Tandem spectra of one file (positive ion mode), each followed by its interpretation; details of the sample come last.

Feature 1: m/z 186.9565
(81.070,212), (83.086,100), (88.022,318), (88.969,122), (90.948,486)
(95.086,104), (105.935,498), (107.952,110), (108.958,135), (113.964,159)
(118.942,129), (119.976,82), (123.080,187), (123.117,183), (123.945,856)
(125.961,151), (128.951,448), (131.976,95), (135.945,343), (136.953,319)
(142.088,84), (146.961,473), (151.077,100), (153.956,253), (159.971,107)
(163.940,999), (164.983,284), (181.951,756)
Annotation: Likely inorganic or metal-containing ion. (p = 0.80). Retention 85 s.

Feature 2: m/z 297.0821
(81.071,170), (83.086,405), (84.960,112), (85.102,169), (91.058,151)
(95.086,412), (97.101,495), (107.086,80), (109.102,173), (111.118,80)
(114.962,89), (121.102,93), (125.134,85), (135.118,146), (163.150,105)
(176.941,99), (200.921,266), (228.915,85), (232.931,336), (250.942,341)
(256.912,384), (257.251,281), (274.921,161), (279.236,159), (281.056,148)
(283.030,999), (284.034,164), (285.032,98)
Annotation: Probably not a sample metabolite as such: iron adduct ion, FeC10H25O4S+. (p = 0.68). Retention 86 s.

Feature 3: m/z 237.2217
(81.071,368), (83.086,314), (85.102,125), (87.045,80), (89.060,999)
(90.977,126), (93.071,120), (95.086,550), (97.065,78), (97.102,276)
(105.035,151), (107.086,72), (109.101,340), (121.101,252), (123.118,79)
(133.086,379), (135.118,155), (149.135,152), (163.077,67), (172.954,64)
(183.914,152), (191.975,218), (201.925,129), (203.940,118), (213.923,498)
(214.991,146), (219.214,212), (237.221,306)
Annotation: Ion formula probably C16H29O+. Some main peaks are unassigned, so the spectrum may be mixed. Retention 87 s.

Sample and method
Listed for the study as a whole: Homo sapiens, Propionibacterium acnes
Acquired on: Q Exactive
Study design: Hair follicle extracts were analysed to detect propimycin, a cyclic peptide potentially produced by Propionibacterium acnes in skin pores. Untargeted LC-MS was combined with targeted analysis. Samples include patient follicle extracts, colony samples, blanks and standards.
Preparation in this study: Hair follicle extracts analysed by LC-MS/MS on a Q Exactive (untargeted); targeted detection on a triple quadrupole.
Study: hair follicles propimycin detection
